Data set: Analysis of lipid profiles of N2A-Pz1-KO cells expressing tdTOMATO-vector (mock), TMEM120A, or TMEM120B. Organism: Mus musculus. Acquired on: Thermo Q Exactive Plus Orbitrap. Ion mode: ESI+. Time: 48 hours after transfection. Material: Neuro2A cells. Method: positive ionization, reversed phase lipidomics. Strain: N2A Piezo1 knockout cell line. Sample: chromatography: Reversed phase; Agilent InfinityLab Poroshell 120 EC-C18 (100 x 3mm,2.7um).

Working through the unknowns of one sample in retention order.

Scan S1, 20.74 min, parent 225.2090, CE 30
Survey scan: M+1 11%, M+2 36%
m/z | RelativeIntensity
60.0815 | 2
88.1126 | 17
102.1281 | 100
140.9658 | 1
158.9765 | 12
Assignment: By mass alone: 102.1281 C6H16N+, 88.1126 C5H14N+.

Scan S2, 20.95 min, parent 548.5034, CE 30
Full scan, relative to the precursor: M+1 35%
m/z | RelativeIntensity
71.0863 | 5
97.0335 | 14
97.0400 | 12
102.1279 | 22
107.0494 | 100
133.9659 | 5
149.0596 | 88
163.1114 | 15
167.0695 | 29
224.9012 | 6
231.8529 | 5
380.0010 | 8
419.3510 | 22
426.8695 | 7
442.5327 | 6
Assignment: Best ion formula, uncertain: C35H66NO3+. This spectrum alone may not be enough to confirm it. Confidence 0.79.
Annotated peaks: 71.0863 = C5H11+ | 107.0494 = C7H7O+ | 149.0596 = C9H9O2+ | 163.1114 = C11H15O+

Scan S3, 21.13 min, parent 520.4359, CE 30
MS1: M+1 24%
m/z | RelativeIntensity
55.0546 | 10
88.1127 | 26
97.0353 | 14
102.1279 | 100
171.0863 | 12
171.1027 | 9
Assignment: Candidate ion formulas, none certain: C32H58NO4+ 0.71. Assuming C32H58NO4+: fragments: 171.1027 C9H15O3+, 102.1279 C6H16N+, 88.1127 C5H14N+, 55.0546 C4H7+.

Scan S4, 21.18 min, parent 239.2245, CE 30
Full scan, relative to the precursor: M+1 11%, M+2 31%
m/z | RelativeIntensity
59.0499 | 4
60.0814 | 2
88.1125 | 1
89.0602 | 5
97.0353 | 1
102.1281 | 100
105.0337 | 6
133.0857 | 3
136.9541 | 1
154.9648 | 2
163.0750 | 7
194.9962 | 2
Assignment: By mass alone: 102.1281 C6H16N+.

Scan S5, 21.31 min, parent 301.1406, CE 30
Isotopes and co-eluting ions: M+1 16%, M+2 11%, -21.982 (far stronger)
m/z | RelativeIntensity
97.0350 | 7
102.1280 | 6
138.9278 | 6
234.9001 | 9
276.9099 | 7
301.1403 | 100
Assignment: Composition C16H22NaO4+; not identified further. This ion alone may not settle the call.

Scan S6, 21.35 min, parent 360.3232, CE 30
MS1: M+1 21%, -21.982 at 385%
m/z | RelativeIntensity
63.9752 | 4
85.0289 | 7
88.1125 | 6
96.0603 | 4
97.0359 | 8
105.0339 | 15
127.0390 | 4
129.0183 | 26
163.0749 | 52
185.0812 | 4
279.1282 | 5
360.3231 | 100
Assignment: Composition C22H43NNaO+; not identified further. This ion alone may not settle the call.

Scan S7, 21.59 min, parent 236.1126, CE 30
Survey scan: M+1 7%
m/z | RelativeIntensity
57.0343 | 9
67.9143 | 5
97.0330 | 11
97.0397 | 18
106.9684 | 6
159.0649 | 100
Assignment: [M+NH4]+ of C9H14O6; best candidate, uncertain: triacetin, CC(=O)OCC(COC(C)=O)OC(C)=O. Confidence 0.52.
Annotated peaks: 57.0343 = C3H5O+ | 159.0649 = C7H11O4+ loss of C2H7NO2
Ranked candidates for C9H14O6 [M+NH4]+: triacetin, CC(=O)OCC(COC(C)=O)OC(C)=O 0.52 | none of these 0.48

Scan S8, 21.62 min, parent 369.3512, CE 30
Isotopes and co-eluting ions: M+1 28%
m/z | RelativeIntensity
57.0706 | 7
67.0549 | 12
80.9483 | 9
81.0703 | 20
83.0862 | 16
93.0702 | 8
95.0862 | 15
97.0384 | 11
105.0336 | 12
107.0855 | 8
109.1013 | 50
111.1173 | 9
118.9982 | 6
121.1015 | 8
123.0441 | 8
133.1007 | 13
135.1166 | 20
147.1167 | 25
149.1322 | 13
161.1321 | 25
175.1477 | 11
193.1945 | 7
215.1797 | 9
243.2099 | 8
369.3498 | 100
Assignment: By mass alone: 123.0441 C7H7O2+, 121.1015 C9H13+, 111.1173 C8H15+, 109.1013 C8H13+, 107.0855 C8H11+, 95.0862 C7H11+, 93.0702 C7H9+, 83.0862 C6H11+, 81.0703 C6H9+, 67.0549 C5H7+.
